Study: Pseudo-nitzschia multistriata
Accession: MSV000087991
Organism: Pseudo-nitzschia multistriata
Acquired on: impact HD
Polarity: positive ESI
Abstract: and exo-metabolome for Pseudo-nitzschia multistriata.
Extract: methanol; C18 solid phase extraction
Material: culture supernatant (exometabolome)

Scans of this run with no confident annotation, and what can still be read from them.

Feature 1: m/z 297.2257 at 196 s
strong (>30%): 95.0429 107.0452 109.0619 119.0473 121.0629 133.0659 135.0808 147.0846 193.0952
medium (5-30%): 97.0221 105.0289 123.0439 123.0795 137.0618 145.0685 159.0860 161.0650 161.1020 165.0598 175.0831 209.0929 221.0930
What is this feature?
Not annotated.

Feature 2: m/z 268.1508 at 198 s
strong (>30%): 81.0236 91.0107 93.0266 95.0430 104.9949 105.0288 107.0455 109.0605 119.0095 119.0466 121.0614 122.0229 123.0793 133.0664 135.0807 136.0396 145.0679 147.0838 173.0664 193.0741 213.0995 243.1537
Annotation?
No annotation.

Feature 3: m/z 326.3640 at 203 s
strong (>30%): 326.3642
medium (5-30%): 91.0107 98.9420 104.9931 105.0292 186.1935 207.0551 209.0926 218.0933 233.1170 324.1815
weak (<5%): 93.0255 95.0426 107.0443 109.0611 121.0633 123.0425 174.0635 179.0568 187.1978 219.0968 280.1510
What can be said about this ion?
Unassigned.

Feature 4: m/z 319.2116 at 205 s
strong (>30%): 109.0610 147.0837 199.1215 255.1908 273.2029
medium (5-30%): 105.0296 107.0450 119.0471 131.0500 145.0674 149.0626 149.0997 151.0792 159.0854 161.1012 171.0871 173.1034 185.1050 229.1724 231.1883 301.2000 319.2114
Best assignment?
Losses from the precursor: H2O to 301.2000. By mass alone: 173.1034 C6H13N4O2+, 171.0871 C6H11N4O2+.

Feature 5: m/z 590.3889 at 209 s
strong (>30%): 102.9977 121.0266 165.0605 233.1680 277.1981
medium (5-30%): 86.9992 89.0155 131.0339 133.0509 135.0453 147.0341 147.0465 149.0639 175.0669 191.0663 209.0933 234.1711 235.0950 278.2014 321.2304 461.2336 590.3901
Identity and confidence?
By mass alone: 133.0509 C6H5N4+, 131.0339 C5H7O4+.

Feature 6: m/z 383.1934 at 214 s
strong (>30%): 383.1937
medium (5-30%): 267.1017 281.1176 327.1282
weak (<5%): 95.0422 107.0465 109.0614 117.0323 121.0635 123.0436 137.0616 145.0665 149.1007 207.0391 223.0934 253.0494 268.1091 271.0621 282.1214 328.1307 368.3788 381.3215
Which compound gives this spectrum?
By mass alone: 123.0436 C7H7O2+.

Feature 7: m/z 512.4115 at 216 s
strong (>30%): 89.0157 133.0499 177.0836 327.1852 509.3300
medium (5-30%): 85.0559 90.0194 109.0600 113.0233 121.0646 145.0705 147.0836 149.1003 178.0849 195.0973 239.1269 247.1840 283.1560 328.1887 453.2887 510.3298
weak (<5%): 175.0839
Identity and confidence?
By mass alone: 133.0499 C5H9O4+, 121.0646 C8H9O+, 113.0233 C5H5O3+.

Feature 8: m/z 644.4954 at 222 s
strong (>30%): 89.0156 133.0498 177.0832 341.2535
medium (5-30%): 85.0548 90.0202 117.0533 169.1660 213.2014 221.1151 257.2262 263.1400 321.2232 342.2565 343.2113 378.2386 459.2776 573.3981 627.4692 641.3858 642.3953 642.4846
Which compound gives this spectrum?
Tentative composition C32H70NO11+. The call may need more than this one scan.

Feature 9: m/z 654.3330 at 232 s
strong (>30%): 581.2409 [C29H43O8P2+ (loss of C4H11N)] 582.2458 637.3062 [C33H51O8P2+ (loss of NH3)]
medium (5-30%): 337.0095 393.0768 525.1766 526.1778 583.2486 638.3108
weak (<5%): 469.1087 639.3149
Which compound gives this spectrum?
Tentative composition C33H54NO8P2+. The call may need more than this one scan. Estimated probability 0.69.
Chance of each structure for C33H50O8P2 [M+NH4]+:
CC(C)(C)c1ccc(OP2(=O)OCC3(CO2)COP(=O)(Oc2ccc(C(C)(C)C)cc2C(C)(C)C)OC3)c(C(C)(C)C)c1 34%
other 66%

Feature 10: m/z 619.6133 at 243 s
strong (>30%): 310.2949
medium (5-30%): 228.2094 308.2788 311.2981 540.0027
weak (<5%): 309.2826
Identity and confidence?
Likely inorganic or metal-containing ion. This scan alone may not settle the call. Estimated probability 0.78.

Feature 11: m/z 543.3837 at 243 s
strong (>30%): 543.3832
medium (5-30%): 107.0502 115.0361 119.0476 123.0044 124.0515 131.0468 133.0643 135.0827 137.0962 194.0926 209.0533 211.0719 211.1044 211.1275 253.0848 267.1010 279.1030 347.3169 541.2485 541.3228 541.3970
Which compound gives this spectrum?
By mass alone: 137.0962 C9H13O+, 133.0643 C9H9O+.

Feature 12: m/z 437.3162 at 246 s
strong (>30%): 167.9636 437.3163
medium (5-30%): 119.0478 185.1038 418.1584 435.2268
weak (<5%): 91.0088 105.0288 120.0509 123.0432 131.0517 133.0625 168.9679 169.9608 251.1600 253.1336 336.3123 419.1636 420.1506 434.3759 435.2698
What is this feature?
Tentative composition C28H41N2O2+. This scan alone may not settle the call.

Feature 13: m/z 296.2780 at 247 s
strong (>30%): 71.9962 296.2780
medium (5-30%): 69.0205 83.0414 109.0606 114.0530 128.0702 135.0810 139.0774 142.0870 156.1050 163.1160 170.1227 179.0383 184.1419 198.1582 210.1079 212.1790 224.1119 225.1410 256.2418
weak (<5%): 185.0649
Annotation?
No annotation.

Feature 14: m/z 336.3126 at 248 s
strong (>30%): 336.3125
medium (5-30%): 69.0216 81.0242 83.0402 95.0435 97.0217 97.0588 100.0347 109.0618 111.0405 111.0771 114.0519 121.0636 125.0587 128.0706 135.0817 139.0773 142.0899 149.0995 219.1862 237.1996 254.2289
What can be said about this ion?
By mass alone: 128.0706 C6H10NO2+.

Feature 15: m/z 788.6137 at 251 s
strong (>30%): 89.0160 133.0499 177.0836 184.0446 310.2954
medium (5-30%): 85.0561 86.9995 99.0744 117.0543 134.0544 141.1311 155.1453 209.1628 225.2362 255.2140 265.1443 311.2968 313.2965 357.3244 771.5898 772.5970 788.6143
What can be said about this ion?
By mass alone: 133.0499 C5H9O4+, 117.0543 C5H9O3+.
